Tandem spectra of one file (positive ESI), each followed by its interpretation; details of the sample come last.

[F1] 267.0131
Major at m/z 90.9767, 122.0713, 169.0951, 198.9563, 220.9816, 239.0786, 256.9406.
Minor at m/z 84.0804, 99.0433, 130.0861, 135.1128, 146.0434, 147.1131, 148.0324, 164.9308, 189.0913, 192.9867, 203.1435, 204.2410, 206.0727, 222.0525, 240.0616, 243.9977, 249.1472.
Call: No confident formula. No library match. Elutes at 0.6 min.

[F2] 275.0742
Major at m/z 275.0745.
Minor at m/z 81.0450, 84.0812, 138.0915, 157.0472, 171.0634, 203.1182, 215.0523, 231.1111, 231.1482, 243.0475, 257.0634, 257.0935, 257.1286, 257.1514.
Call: Mass differences fit H2O to 257.0634, CH4O to 243.0475, C2H4O2 to 215.0523. Small ions: 84.0812 C5H10N+, 81.0450 C4H5N2+. Ranked ion formulas (unconfirmed): C9H16NaO8+ (44% of fragment height). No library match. Elutes at 0.7 min.

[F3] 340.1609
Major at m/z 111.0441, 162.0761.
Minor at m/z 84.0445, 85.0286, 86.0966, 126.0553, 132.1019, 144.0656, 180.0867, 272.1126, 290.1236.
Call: Small ions: 162.0761 C6H12NO4+, 132.1019 C6H14NO2+, 111.0441 C6H7O2+. Ranked ion formulas (unconfirmed): C13H26NO9+ (95% of fragment height); C14H30NO4S2+ (83% of fragment height). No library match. Elutes at 0.9 min.

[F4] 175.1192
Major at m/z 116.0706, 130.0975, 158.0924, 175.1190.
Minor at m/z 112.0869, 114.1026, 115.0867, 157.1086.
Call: Mass differences fit NH3 to 158.0924, CH3NO to 130.0975. [M+H]+ of C6H14N4O2, probably Arginine, NC(N)=NCCCC(N)C(=O)O. Class: Carboxylic acids and derivatives. Estimated probability 0.89. Elutes at 0.6 min.
Possible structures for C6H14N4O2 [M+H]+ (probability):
- Arginine, NC(N)=NCCCC(N)C(=O)O: 89%
- none of these: 11%

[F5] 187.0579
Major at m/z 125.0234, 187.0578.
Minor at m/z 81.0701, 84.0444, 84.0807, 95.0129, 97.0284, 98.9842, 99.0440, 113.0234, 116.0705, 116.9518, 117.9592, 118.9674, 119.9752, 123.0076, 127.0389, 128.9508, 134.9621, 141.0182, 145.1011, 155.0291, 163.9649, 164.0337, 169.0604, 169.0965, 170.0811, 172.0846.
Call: Small ions: 141.0182 C6H5O4+, 113.0234 C5H5O3+, 84.0444 C4H6NO+. Often a marker: 84.0444 (glutamate or glutamine fragment); isomers are possible. No confident formula. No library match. Elutes at 0.8 min.

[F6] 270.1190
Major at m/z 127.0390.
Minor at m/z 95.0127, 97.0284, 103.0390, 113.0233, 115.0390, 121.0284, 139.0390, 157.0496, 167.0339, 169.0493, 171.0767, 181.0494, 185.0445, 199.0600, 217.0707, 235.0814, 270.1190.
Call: Mass differences fit H2O + NH3 to 235.0814. Main product ions: 235.0814 C9H15O7+, 127.0390 C6H7O3+, 103.0390 C4H7O3+. Ion formula probably C9H20NO8+. Estimated probability 0.51. Elutes at 0.8 min.

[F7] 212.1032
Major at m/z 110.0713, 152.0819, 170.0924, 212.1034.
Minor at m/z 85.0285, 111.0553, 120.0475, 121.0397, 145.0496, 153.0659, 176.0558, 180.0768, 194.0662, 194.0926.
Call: Mass differences fit CH4O to 180.0768, C2H2O to 170.0924, C2H4O2 to 152.0819. [M+H]+ of C9H13N3O3, probably methyl (2S)-2-acetamido-3-(1H-imidazol-5-yl)propanoate, COC(=O)C(Cc1cnc[nH]1)NC(C)=O. Class: Carboxylic acids and derivatives. Estimated probability 0.72. Elutes at 0.9 min.
Possible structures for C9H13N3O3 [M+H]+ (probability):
- methyl (2S)-2-acetamido-3-(1H-imidazol-5-yl)propanoate, COC(=O)C(Cc1cnc[nH]1)NC(C)=O: 72%
- none of these: 28%

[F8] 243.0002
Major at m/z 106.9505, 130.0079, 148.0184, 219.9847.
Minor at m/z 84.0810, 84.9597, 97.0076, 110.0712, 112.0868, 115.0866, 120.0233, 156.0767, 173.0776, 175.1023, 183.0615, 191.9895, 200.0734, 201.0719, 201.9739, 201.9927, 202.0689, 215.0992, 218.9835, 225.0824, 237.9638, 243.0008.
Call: No confident formula. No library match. Elutes at 0.6 min.

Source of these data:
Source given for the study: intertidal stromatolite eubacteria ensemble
Mass spectrometer: Q Exactive
Study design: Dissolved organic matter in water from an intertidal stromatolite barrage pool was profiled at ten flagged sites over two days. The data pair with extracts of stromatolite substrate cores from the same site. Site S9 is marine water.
Sample metadata: method: C18 reverse phase, positive ESI, Q Exactive; site: S10; material: pool water (dissolved organic matter); setting: stromatolite barrage pool
Dataset: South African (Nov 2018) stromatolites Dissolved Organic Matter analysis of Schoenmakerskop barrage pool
